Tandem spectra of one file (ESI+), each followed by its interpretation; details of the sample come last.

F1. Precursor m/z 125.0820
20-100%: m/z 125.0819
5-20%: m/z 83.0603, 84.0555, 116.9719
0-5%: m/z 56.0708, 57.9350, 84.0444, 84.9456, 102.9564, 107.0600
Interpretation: Tentative composition C5H9N4+. RT = 10.7 min

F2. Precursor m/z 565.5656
20-100%: m/z 281.2940 [C18H37N2+], 282.2779 [C18H36NO+], 299.3044 [C18H39N2O+], 309.3253 [C20H41N2+], 310.3086, 327.3365 [C20H43N2O+]
5-20%: m/z 283.2831, 311.3122, 565.5658 [C36H73N2O2+ precursor]
Interpretation: [M+H]+ of C36H72N2O2; probably N-[2-(hexadecanoylamino)ethyl]octadecanamide, CCCCCCCCCCCCCCCCCC(=O)NCCNC(=O)CCCCCCCCCCCCCCC or a near isomer. Class: Fatty Acyls. (p = 0.73). RT = 10.3 min.
Ranked candidates for C36H72N2O2 [M+H]+: N-[2-(hexadecanoylamino)ethyl]octadecanamide, CCCCCCCCCCCCCCCCCC(=O)NCCNC(=O)CCCCCCCCCCCCCCC: 0.73; not listed: 0.27

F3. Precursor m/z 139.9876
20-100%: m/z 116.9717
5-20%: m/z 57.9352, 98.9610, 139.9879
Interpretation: Likely inorganic or metal-containing ion. (p = 0.80). RT = 10.3 min

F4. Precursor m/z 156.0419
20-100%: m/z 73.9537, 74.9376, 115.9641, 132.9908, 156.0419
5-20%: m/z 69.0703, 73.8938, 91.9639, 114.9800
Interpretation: Likely inorganic or metal-containing ion. (p = 0.80). RT = 10.1 min

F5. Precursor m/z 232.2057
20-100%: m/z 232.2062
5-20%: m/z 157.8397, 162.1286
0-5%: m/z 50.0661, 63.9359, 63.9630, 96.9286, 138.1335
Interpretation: The ion is C16H26N+. This scan alone may not settle the call. RT = 9.9 min

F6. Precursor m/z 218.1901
20-100%: m/z 218.1901 [C15H24N+ precursor]
0-5%: m/z 56.0608, 160.1117 [C11H14N+]
Interpretation: C15H24N+; most likely C15H23N as [M+H]+. No structure assigned. This scan alone may not settle the call. (p = 0.78). RT = 10.1 min.
Ranked candidates for C15H23N [M+H]+: 3,5,5,8,8-pentamethyl-6,7-dihydronaphthalen-2-amine, Cc1cc2c(cc1N)C(C)(C)CCC2(C)C: 0.16; Myrmicarin 217, CCCc1c(CC)c2n3c1CCC3CCC2: 0.03; not listed: 0.81

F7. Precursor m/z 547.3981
20-100%: m/z 71.0860 [C5H11+], 193.0130 [C9H5O5+], 305.1375 [C17H21O5+]
5-20%: m/z 57.0705 [C4H9+], 58.9591
Interpretation: C33H55O6+; most likely C33H54O6 as [M+H]+. No structure assigned. Class: Benzene and substituted derivatives. (p = 1.00). RT = 10.1 min.
Ranked candidates for C33H54O6 [M+H]+: Tris(2-ethylhexyl)trimellitate, CCCCC(CC)COC(=O)c1ccc(C(=O)OCC(CC)CCCC)c(C(=O)OCC(CC)CCCC)c1: 0.30; tris(6-methylheptyl) benzene-1,2,4-tricarboxylate, CC(C)CCCCCOC(=O)c1ccc(C(=O)OCCCCCC(C)C)c(C(=O)OCCCCCC(C)C)c1: 0.12; trioctyl benzene-1,2,4-tricarboxylate, CCCCCCCCOC(=O)c1ccc(C(=O)OCCCCCCCC)c(C(=O)OCCCCCCCC)c1: 0.11; tris(2-ethylhexyl) benzene-1,2,3-tricarboxylate, CCCCC(CC)COC(=O)c1cccc(C(=O)OCC(CC)CCCC)c1C(=O)OCC(CC)CCCC: 0.04; tris(6-methylheptyl) benzene-1,2,3-tricarboxylate, CC(C)CCCCCOC(=O)c1cccc(C(=O)OCCCCCC(C)C)c1C(=O)OCCCCCC(C)C: 0.04; not listed: 0.39

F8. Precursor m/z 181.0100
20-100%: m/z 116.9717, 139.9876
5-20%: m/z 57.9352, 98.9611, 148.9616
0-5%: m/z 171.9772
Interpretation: Likely inorganic or metal-containing ion. (p = 0.80). RT = 10.0 min

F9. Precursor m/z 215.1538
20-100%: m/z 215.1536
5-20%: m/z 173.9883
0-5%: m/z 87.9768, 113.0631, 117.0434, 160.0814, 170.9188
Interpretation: Tentative composition C14H19N2+. This scan alone may not settle the call. RT = 10.6 min

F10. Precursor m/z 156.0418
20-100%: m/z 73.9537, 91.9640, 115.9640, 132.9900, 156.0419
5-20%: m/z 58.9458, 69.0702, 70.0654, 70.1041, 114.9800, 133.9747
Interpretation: Likely inorganic or metal-containing ion. This scan alone may not settle the call. (p = 0.78). RT = 10.5 min

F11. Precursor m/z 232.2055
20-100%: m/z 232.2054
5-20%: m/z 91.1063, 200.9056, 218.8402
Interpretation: The ion is C16H26N+. This scan alone may not settle the call. RT = 10.5 min

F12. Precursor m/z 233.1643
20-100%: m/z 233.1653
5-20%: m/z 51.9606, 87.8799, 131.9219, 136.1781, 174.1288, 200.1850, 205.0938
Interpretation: Tentative composition C14H21N2O+. RT = 10.2 min

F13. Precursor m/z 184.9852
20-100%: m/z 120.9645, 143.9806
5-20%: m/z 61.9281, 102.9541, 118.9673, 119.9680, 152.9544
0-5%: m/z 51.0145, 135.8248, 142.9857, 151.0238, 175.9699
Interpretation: Likely inorganic or metal-containing ion. (p = 0.80). RT = 10.4 min

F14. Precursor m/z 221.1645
20-100%: m/z 162.1277 [C11H16N+], 221.1648 [C13H21N2O+ precursor]
5-20%: m/z 50.9195, 79.0589, 145.0796, 156.9689
Interpretation: C13H21N2O+; most likely C13H20N2O as [M+H]+. No structure assigned. (p = 0.84). RT = 10.2 min

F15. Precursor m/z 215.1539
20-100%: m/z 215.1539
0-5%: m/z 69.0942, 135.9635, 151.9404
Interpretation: Tentative composition C14H19N2+. This scan alone may not settle the call. RT = 10.2 min

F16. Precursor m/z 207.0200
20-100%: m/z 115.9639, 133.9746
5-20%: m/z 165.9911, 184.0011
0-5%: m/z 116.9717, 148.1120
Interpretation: Likely inorganic or metal-containing ion. This scan alone may not settle the call. (p = 0.78). RT = 10.0 min

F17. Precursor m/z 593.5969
20-100%: m/z 309.3253 [C20H41N2+], 310.3092 [C20H40NO+], 327.3367 [C20H43N2O+]
5-20%: m/z 311.3127
0-5%: m/z 593.5947 [C38H77N2O2+ precursor]
Interpretation: [M+H]+ of C38H76N2O2; probably CCCCCCCCCCCCCCCCCC(=O)NCCNC(=O)CCCCCCCCCCCCCCCCC or a near isomer. Class: Fatty Acyls. (p = 0.75). RT = 9.9 min.
Ranked candidates for C38H76N2O2 [M+H]+: CCCCCCCCCCCCCCCCCC(=O)NCCNC(=O)CCCCCCCCCCCCCCCCC: 0.75; not listed: 0.25

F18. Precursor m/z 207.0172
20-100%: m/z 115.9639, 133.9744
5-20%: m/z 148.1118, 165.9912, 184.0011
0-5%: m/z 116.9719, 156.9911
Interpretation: Likely inorganic or metal-containing ion. (p = 0.80). RT = 10.2 min

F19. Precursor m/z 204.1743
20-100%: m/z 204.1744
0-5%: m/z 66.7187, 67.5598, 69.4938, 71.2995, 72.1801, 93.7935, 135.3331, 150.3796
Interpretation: Tentative composition C14H22N+. This scan alone may not settle the call. RT = 10.6 min

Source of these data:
Organism or sample type: Rattus
Acquired on: Q Exactive
Preparation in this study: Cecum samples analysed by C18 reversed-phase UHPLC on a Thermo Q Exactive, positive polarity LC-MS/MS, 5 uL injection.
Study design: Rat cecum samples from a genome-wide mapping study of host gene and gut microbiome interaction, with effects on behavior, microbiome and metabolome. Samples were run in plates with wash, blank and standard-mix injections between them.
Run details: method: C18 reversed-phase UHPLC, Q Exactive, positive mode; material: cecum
Project: SEED - Rat Cecum
